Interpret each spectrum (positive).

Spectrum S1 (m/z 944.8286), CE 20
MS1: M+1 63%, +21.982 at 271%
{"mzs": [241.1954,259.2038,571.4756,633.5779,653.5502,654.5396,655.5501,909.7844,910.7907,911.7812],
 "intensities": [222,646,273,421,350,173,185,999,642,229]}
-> Not annotated. Eluted at 464 s.

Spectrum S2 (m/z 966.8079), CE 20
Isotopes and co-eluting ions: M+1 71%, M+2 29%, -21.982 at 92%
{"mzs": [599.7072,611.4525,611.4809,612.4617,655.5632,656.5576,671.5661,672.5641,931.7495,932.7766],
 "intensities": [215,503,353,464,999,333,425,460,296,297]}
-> Ion formula probably C61H108NO7+. Eluted at 466 s.
Peak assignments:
611.4525 C38H61NO5+•
612.4617 C38H62NO5+
655.5632 C43H75O4+

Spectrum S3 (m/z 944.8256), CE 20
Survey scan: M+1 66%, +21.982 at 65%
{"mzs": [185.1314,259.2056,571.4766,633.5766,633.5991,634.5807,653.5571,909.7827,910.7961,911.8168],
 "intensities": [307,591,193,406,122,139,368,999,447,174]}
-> Ion formula probably C59H110NO7+. Eluted at 467 s.
Peak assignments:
185.1314 C14H17+
259.2056 C18H27O+
910.7961 C59H106O6+•

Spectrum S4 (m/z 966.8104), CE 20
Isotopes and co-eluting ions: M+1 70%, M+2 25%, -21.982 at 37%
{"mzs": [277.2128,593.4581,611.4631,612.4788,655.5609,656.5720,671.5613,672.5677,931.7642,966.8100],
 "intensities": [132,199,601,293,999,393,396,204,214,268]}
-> Ion formula probably C61H108NO7+. A better scan would help confirm this. Eluted at 463 s.

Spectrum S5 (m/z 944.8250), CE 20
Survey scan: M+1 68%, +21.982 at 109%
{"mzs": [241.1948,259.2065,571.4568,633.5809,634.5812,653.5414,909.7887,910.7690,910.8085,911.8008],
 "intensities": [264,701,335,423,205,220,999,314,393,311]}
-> Ion formula probably C59H110NO7+. Eluted at 466 s.
Peak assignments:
241.1948 C18H25+
259.2065 C18H27O+
571.4568 C33H63O7+
633.5809 C41H77O4+
909.7887 C59H105O6+ (loss of H2O + NH3)

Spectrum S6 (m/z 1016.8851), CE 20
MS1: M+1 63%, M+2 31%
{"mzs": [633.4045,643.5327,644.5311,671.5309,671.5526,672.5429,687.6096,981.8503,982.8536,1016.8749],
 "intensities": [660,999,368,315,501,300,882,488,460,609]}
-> Precursor loses H2O + NH3 to 981.8503. Eluted at 465 s.

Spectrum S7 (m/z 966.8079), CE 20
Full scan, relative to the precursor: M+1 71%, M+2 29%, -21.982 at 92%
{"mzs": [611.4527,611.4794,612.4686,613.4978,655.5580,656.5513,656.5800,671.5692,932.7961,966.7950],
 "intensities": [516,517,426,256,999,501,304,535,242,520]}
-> Composition C61H108NO7+; not identified further. A better scan would help confirm this. Eluted at 466 s.

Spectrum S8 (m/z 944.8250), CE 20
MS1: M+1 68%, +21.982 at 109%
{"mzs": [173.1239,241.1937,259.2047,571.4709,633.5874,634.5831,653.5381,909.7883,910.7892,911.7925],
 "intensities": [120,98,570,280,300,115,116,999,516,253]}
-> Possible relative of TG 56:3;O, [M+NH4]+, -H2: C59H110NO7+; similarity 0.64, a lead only. Precursor loses H2O + NH3 to 909.7883. Eluted at 467 s.

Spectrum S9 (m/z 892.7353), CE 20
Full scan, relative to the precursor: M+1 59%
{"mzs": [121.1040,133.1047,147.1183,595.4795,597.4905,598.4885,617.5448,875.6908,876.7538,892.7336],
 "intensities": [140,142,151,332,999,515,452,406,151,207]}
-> Composition C57H98NO6+; not identified further. A better scan would help confirm this. Eluted at 464 s.

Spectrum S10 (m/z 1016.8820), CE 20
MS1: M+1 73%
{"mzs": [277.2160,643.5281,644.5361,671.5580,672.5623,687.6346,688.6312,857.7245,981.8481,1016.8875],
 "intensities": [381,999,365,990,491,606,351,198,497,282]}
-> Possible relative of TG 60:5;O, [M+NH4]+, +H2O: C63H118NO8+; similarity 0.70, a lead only. Precursor loses H2O + NH3 to 981.8481. Eluted at 463 s.

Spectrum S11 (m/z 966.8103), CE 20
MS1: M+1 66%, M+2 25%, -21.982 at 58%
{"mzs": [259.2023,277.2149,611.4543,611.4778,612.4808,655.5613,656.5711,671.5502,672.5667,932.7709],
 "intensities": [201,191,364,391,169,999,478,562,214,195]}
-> Ion formula probably C61H108NO7+. Likely class: Glycerolipids. Eluted at 464 s.
Peak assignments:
277.2149 C18H29O2+
611.4543 C38H61NO5+•
611.4778 C35H65NO7+•
656.5711 C43H76O4+•
671.5502 C42H73NO5+•
672.5667 C43H76O5+•
932.7709 C60H102NO6+ (loss of CH6O)

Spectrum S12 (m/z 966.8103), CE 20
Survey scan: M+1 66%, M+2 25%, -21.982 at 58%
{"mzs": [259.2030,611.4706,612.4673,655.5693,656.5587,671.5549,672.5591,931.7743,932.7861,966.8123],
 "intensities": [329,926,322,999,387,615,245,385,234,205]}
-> Composition C61H108NO7+; not identified further. Likely class: Glycerolipids. A better scan would help confirm this. Eluted at 465 s.
Peak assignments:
611.4706 C39H63O5+
655.5693 C43H75O4+
931.7743 C61H103O6+ (loss of H2O + NH3)
932.7861 C61H104O6+•
966.8123 C61H108NO7+ (precursor)

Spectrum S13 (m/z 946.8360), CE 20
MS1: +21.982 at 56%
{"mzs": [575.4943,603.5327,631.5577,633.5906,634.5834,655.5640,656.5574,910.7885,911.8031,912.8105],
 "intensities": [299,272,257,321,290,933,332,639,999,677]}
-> Ion formula probably C59H112NO7+. A better scan would help confirm this. Eluted at 461 s.

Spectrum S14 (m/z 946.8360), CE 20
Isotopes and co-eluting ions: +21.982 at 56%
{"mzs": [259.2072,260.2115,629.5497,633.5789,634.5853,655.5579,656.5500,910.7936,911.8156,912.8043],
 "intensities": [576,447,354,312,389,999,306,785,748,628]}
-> Composition C59H112NO7+; not identified further. A better scan would help confirm this. Eluted at 462 s.

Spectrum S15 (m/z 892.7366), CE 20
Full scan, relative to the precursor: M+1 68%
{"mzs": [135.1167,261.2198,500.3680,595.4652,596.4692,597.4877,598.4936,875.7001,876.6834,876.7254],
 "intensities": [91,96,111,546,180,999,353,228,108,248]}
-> Ion formula probably C57H98NO6+. Eluted at 462 s.
Peak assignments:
135.1167 C10H15+
261.2198 C18H29O+
597.4877 C39H65O4+
876.7254 C57H96O6+•

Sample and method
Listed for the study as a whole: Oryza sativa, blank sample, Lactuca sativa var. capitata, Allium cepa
Mass spectrometer: Waters Xevo G2 Q-Tof
Sample metadata: tissue: seed; organism: Brassica napus
Project: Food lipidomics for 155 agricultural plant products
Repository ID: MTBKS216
